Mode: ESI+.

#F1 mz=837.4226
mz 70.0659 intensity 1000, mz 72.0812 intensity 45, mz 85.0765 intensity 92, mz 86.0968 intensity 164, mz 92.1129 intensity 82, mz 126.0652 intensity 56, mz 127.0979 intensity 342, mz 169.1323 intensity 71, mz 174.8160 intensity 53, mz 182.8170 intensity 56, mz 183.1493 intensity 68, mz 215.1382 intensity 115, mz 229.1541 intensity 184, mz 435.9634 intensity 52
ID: Small ions: 127.0979 C5H11N4+, 86.0968 C5H12N+, 85.0765 C4H9N2+, 70.0659 C4H8N+. Elutes at 562 s.

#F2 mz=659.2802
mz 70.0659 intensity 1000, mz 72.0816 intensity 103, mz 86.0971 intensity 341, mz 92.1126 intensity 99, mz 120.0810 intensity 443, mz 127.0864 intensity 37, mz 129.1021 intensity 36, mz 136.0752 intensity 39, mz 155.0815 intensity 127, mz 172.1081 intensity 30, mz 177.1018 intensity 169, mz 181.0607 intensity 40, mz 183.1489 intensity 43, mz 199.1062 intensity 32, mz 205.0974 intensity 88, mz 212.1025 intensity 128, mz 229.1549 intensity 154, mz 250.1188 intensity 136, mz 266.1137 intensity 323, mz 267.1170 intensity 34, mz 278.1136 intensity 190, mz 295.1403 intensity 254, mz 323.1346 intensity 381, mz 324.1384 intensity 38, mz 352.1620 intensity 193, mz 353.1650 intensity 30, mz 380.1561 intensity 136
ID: Small ions: 120.0810 C8H10N+, 86.0971 C5H12N+, 72.0816 C4H10N+, 70.0659 C4H8N+. Elutes at 562 s.

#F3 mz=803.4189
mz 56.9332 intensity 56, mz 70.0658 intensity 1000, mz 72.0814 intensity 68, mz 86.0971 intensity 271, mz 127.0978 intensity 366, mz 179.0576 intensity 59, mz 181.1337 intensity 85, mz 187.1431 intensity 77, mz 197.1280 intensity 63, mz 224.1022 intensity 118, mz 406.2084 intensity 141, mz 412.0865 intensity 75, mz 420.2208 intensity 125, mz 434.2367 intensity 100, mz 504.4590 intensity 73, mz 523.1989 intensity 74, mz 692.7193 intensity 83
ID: Small ions: 127.0978 C5H11N4+, 86.0971 C5H12N+, 72.0814 C4H10N+, 70.0658 C4H8N+. Elutes at 563 s.

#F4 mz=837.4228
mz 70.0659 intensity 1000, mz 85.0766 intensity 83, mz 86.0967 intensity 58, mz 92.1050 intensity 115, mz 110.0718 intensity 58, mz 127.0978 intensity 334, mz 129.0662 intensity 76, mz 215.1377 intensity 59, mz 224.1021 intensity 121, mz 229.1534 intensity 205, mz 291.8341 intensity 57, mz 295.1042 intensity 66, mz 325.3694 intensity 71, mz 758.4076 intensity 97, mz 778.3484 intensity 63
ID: Small ions: 129.0662 C5H9N2O2+, 127.0978 C5H11N4+, 110.0718 C5H8N3+, 86.0967 C5H12N+, 85.0766 C4H9N2+, 70.0659 C4H8N+. Elutes at 564 s.

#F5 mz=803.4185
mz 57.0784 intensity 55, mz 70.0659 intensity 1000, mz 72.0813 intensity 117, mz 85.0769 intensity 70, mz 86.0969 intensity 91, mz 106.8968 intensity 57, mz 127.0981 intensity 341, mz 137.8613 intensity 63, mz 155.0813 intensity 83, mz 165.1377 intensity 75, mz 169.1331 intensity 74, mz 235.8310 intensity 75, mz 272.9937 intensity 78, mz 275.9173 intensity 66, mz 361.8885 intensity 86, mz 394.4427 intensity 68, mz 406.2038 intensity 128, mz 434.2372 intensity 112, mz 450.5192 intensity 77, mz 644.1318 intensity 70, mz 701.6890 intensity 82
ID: Small ions: 127.0981 C5H11N4+, 86.0969 C5H12N+, 85.0769 C4H9N2+, 72.0813 C4H10N+, 70.0659 C4H8N+. Elutes at 565 s.

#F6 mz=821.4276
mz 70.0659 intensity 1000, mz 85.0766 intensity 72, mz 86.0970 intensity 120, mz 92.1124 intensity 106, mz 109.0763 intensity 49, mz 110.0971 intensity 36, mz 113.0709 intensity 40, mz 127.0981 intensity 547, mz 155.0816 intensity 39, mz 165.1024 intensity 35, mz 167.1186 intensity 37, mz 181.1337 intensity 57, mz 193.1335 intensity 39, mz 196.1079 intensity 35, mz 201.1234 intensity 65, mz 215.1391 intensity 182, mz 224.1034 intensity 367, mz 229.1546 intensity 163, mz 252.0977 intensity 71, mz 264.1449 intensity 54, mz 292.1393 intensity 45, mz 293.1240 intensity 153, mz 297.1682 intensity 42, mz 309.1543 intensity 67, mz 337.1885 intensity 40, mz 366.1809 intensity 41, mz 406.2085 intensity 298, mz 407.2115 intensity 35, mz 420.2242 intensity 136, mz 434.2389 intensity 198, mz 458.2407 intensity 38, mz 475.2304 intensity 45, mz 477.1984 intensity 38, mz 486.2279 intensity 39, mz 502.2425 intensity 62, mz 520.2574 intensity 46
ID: Small ions: 127.0981 C5H11N4+, 86.0970 C5H12N+, 85.0766 C4H9N2+, 70.0659 C4H8N+. Elutes at 566 s.

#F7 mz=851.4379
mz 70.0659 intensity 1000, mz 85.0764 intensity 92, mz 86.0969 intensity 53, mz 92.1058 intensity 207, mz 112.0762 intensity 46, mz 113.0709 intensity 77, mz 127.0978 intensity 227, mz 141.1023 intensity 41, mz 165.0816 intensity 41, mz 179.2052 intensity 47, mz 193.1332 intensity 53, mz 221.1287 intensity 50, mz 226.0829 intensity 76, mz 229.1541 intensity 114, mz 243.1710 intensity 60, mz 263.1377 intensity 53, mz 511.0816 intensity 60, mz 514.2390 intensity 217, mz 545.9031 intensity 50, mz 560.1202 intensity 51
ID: Small ions: 127.0978 C5H11N4+, 113.0709 C5H9N2O+, 86.0969 C5H12N+, 85.0764 C4H9N2+, 70.0659 C4H8N+. Elutes at 566 s.

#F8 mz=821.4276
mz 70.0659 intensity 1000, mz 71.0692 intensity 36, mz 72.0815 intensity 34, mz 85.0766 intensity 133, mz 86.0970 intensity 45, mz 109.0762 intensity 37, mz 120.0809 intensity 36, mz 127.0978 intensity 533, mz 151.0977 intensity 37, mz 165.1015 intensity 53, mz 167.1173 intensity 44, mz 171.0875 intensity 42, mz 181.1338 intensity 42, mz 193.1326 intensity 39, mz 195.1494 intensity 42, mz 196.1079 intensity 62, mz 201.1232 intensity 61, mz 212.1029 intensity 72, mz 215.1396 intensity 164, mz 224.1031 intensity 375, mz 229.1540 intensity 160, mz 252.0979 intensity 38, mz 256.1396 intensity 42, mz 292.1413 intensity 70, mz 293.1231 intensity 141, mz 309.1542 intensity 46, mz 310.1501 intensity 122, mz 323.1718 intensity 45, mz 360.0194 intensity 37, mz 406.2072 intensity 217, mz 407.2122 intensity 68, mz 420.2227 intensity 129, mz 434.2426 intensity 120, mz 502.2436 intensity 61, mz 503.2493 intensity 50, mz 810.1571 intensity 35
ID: Small ions: 127.0978 C5H11N4+, 85.0766 C4H9N2+, 70.0659 C4H8N+. Elutes at 566 s.

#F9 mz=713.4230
mz 70.0658 intensity 294 <C4H8N+>, mz 81.0705 intensity 53 <C6H9+>, mz 84.0814 intensity 399 <C5H10N+>, mz 86.0969 intensity 200 <C5H12N+>, mz 99.0445 intensity 36, mz 102.0918 intensity 116 <C5H12NO+>, mz 115.0394 intensity 132 <C5H7O3+>, mz 123.1171 intensity 354 <C9H15+>, mz 124.1200 intensity 30, mz 129.1025 intensity 42 <C6H13N2O+>, mz 159.0652 intensity 359 <C7H11O4+>, mz 166.1592 intensity 55 <C11H20N+>, mz 183.1500 intensity 48 <C10H19N2O+>, mz 202.1073 intensity 66 <C9H16NO4+>, mz 216.1232 intensity 1000 <C10H18NO4+>, mz 217.1270 intensity 121, mz 217.1669 intensity 33, mz 229.1553 intensity 144 <C11H21N2O3+>, mz 242.1383 intensity 121, mz 285.1803 intensity 57, mz 298.2015 intensity 132 <C16H28NO4+>, mz 400.3159 intensity 33
ID: Best ion formula, uncertain: C36H61N2O12+. Elutes at 567 s.

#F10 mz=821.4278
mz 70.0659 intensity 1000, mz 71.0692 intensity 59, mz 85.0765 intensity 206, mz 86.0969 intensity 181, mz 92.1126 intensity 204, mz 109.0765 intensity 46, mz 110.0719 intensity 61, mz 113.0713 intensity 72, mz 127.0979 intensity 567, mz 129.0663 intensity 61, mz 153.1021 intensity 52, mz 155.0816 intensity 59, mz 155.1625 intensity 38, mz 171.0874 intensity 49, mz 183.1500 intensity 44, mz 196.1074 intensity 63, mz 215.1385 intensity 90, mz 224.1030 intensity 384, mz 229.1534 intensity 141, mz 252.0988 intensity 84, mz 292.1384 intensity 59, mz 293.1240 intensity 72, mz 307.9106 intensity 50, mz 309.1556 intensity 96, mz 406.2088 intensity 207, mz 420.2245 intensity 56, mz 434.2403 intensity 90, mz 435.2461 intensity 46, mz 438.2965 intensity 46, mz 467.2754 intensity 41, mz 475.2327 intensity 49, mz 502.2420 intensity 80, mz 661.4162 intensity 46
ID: Small ions: 129.0663 C5H9N2O2+, 127.0979 C5H11N4+, 113.0713 C5H9N2O+, 110.0719 C5H8N3+, 86.0969 C5H12N+, 85.0765 C4H9N2+, 70.0659 C4H8N+. Elutes at 567 s.

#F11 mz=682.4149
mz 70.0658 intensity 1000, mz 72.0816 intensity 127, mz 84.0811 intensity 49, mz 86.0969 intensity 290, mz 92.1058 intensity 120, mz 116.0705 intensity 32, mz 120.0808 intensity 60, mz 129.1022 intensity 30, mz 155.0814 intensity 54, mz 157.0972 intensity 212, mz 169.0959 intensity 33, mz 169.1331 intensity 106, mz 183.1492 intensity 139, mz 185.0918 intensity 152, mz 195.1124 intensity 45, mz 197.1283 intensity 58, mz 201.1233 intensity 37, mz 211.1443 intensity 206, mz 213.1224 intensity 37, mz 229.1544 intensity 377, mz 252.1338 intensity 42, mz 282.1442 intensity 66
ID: Small ions: 120.0808 C8H10N+, 86.0969 C5H12N+, 72.0816 C4H10N+, 70.0658 C4H8N+. Elutes at 567 s.

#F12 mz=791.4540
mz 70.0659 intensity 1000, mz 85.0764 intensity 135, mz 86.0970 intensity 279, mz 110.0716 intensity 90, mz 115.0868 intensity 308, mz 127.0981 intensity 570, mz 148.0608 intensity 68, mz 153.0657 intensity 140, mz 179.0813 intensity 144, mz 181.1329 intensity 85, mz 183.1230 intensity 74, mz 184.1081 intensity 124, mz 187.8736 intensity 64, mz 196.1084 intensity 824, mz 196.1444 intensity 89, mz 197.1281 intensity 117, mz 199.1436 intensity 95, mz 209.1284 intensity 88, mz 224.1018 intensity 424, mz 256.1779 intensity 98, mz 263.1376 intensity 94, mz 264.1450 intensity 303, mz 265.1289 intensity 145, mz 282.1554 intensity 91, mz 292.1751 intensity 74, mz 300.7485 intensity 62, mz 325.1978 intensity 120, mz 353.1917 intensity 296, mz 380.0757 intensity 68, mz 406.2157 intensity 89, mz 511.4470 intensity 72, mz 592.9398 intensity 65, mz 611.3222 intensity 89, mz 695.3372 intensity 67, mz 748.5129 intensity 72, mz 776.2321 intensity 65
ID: Small ions: 127.0981 C5H11N4+, 115.0868 C5H11N2O+, 110.0716 C5H8N3+, 86.0970 C5H12N+, 85.0764 C4H9N2+, 70.0659 C4H8N+. Elutes at 568 s.

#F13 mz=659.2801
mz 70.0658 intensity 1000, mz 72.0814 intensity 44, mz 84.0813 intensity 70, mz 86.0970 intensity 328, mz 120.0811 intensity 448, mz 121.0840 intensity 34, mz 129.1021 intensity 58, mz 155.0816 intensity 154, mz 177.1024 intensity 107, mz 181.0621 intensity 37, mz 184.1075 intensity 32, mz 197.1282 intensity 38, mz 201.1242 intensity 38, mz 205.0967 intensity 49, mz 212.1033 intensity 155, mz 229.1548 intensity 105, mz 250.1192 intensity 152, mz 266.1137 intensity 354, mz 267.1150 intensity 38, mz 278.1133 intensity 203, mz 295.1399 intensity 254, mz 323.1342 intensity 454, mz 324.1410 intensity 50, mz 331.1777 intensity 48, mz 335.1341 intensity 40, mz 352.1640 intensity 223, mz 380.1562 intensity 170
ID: Small ions: 120.0811 C8H10N+, 86.0970 C5H12N+, 84.0813 C5H10N+, 70.0658 C4H8N+. Elutes at 568 s.

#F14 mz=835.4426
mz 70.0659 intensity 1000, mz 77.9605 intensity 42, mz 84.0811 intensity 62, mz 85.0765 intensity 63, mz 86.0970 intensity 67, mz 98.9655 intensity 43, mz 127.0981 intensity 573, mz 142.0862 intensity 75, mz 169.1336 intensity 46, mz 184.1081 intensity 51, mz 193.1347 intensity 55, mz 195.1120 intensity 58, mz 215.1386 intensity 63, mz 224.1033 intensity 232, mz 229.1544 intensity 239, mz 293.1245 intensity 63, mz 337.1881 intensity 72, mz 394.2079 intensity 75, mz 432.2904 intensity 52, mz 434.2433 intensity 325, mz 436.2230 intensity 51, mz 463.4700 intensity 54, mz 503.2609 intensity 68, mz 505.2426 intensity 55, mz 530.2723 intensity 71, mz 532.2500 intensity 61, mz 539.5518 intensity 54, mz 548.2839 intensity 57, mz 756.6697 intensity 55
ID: Small ions: 127.0981 C5H11N4+, 86.0970 C5H12N+, 85.0765 C4H9N2+, 84.0811 C5H10N+, 70.0659 C4H8N+. Elutes at 569 s.

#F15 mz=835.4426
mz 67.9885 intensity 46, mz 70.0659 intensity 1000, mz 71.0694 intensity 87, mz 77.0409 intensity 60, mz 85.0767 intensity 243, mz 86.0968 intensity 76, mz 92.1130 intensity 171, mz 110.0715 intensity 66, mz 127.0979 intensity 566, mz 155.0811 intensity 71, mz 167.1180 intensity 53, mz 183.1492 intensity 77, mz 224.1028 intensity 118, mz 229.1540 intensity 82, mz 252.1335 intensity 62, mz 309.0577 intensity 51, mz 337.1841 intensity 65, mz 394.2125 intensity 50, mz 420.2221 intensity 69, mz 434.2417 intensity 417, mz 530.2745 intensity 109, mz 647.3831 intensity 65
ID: Small ions: 127.0979 C5H11N4+, 110.0715 C5H8N3+, 86.0968 C5H12N+, 85.0767 C4H9N2+, 70.0659 C4H8N+. Elutes at 569 s.

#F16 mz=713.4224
mz 70.0658 intensity 237 <C4H8N+>, mz 81.0704 intensity 45 <C6H9+>, mz 84.0814 intensity 321 <C5H10N+>, mz 86.0970 intensity 98 <C5H12N+>, mz 102.0920 intensity 96 <C5H12NO+>, mz 115.0393 intensity 135 <C5H7O3+>, mz 123.1170 intensity 316 <C9H15+>, mz 159.0654 intensity 276 <C7H11O4+>, mz 166.1588 intensity 32, mz 185.0916 intensity 134, mz 202.1070 intensity 32, mz 216.1230 intensity 1000 <C10H18NO4+>, mz 217.1261 intensity 93, mz 242.1391 intensity 37, mz 285.1797 intensity 45, mz 298.2011 intensity 83 <C16H28NO4+>
ID: Best ion formula, uncertain: C36H61N2O12+. Elutes at 570 s.

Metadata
Organism: Theonella swinhoei
Instrument: Q Exactive
Preparation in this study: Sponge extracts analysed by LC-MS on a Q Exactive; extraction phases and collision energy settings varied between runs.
Material: sponge tissue
Dataset: Theonella swinhoei (white chemotype)
